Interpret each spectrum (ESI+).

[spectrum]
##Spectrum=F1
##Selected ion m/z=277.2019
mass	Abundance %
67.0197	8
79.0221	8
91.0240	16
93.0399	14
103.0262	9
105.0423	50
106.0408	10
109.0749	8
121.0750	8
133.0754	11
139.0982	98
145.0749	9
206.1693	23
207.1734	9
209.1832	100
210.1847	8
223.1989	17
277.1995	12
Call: By mass alone: 133.0754 C8H9N2+. Observed at 4.5 min.

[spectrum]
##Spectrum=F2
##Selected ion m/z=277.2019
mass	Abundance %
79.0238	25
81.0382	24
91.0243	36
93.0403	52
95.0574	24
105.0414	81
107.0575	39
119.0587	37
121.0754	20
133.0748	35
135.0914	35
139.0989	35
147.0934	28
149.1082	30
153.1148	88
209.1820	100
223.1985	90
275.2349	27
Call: By mass alone: 135.0914 C8H11N2+, 121.0754 C7H9N2+. Observed at 4.4 min.

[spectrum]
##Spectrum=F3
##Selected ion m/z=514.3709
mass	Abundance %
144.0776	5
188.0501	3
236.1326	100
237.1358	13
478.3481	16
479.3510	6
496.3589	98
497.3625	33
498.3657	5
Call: Neutral losses: H2O to 496.3589, 2 H2O to 478.3481. Observed at 4.3 min.

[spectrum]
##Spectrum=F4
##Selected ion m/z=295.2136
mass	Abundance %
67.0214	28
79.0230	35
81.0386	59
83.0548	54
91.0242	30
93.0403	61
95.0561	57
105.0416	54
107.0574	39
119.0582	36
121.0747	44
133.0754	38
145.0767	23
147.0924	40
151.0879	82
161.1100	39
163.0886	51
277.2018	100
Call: Neutral losses: H2O to 277.2018. By mass alone: 133.0754 C8H9N2+. Observed at 4.2 min.

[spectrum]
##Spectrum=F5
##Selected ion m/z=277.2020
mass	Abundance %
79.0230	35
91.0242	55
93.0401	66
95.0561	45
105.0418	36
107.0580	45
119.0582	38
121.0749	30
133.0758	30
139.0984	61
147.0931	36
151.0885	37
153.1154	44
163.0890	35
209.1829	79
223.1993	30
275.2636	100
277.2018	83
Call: By mass alone: 133.0758 C8H9N2+. Observed at 4.2 min.

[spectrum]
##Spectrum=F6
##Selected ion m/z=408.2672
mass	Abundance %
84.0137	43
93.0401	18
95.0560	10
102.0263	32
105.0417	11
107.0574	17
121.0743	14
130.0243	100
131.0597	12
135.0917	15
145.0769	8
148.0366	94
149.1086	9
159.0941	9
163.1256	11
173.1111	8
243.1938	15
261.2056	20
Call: By mass alone: 135.0917 C8H11N2+, 131.0597 C8H7N2+. Observed at 4.4 min.

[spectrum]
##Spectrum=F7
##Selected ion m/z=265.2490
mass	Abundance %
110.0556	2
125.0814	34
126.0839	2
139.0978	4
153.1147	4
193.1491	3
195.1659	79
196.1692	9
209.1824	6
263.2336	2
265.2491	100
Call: Unassigned. Observed at 4.1 min.

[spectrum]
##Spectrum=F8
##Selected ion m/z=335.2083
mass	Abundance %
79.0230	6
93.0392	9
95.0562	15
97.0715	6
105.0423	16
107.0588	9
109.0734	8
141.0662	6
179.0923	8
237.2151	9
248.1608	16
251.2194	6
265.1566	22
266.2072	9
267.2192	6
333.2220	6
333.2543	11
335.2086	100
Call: Unknown. Observed at 4.4 min.

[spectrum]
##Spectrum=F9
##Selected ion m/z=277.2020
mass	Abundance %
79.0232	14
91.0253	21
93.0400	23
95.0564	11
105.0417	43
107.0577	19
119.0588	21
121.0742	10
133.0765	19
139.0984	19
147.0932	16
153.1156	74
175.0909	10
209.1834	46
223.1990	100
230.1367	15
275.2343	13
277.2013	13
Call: No confident match or formula. Observed at 4.4 min.

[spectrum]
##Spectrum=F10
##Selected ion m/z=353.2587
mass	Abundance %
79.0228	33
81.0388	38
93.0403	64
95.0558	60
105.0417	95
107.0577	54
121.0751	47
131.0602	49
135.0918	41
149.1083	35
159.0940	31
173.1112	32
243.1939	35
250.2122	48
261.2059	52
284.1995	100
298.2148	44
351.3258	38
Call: By mass alone: 135.0918 C8H11N2+, 131.0602 C8H7N2+. Observed at 4.7 min.

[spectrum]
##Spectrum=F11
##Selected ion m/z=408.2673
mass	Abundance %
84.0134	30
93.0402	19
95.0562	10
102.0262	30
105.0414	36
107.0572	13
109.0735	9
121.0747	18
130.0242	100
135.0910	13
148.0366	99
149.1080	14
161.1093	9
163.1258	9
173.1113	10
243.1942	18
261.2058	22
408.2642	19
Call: By mass alone: 135.0910 C8H11N2+. Observed at 4.5 min.

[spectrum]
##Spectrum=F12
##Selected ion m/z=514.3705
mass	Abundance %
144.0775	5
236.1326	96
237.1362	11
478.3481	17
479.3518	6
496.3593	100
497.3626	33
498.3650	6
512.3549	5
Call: Neutral losses: H2O to 496.3593, 2 H2O to 478.3481. Observed at 4.4 min.

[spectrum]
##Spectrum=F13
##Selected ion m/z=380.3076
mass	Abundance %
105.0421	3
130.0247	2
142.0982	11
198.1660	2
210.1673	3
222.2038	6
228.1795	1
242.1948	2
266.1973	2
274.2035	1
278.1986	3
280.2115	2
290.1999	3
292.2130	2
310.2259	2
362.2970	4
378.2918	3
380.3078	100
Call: Neutral losses: H2O to 362.2970. Observed at 4.1 min.

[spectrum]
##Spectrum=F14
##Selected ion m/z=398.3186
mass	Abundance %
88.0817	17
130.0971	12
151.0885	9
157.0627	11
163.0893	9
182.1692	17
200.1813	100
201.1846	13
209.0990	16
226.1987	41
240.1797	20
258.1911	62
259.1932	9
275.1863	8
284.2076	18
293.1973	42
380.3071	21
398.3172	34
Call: Neutral losses: H2O to 380.3071. By mass alone: 130.0971 C5H12N3O+. Observed at 4.0 min.

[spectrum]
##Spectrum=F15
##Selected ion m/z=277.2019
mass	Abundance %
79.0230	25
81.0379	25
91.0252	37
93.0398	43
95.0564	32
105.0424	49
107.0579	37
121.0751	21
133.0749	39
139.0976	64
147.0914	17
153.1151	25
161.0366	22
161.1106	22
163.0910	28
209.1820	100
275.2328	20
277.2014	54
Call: By mass alone: 147.0914 C9H11N2+, 139.0976 C6H11N4+. Observed at 4.2 min.

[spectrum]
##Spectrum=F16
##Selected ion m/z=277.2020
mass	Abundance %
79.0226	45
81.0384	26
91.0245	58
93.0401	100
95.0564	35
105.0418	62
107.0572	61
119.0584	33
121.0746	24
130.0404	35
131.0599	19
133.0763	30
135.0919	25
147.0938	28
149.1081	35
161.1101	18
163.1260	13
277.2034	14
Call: By mass alone: 135.0919 C8H11N2+, 133.0763 C8H9N2+, 131.0599 C8H7N2+. Observed at 4.0 min.

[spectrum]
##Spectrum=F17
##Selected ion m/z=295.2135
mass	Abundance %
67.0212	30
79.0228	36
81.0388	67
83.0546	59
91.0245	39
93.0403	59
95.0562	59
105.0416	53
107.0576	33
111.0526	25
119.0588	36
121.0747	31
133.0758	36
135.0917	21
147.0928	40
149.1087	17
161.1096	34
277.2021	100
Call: Neutral losses: H2O to 277.2021. By mass alone: 135.0917 C8H11N2+, 133.0758 C8H9N2+. Observed at 4.1 min.

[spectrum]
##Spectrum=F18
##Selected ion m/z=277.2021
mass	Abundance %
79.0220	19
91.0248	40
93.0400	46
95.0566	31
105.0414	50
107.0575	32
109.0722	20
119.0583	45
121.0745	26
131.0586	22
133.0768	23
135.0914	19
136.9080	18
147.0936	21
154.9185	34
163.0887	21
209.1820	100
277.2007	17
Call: By mass alone: 135.0914 C8H11N2+. Observed at 4.6 min.

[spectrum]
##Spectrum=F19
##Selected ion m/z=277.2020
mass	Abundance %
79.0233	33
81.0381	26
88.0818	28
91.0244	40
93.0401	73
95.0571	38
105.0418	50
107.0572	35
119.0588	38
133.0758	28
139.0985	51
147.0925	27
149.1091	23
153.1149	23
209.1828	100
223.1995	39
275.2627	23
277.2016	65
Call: By mass alone: 133.0758 C8H9N2+. Observed at 4.2 min.

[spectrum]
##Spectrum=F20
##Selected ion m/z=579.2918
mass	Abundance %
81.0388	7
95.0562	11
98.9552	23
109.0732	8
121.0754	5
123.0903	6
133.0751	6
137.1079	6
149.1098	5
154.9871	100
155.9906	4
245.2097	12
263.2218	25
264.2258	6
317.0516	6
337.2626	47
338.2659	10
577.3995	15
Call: By mass alone: 137.1079 C8H13N2+, 133.0751 C8H9N2+, 121.0754 C7H9N2+. Observed at 4.6 min.

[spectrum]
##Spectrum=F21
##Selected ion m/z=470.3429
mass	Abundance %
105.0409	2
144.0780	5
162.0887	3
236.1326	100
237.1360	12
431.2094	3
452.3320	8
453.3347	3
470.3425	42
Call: Formula candidates: C25H48N3O3S+ 0.10. Observed at 4.7 min.

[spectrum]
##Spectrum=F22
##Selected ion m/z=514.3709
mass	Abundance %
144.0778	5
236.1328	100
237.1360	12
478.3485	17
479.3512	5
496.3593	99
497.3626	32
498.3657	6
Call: Neutral losses: H2O to 496.3593, 2 H2O to 478.3485. Observed at 4.3 min.

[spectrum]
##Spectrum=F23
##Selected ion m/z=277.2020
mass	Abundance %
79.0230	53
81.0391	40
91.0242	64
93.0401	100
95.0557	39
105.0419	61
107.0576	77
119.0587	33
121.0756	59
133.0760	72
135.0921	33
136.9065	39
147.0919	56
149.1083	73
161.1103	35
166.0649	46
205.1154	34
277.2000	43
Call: By mass alone: 147.0919 C9H11N2+, 135.0921 C8H11N2+, 133.0760 C8H9N2+, 121.0756 C7H9N2+. Observed at 4.7 min.

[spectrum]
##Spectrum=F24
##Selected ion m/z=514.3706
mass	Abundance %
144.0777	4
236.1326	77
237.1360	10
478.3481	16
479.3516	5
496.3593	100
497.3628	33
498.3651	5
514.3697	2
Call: Neutral losses: H2O to 496.3593, 2 H2O to 478.3481. Observed at 4.3 min.

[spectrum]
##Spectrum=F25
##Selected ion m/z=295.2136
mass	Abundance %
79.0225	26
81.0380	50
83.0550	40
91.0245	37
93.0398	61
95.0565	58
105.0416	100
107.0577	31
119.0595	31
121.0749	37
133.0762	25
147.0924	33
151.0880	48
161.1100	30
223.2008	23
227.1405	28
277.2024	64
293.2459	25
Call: Neutral losses: H2O to 277.2024. By mass alone: 133.0762 C8H9N2+, 119.0595 C7H7N2+. Observed at 4.1 min.

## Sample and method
Species: Xerocomus spadiceus
Mass spectrometer: impact HD
Setting: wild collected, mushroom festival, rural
Extract: methanol
Material: mushroom fruiting body tissue
Title: Mount Pisgah Mushrooms 2019 Samples
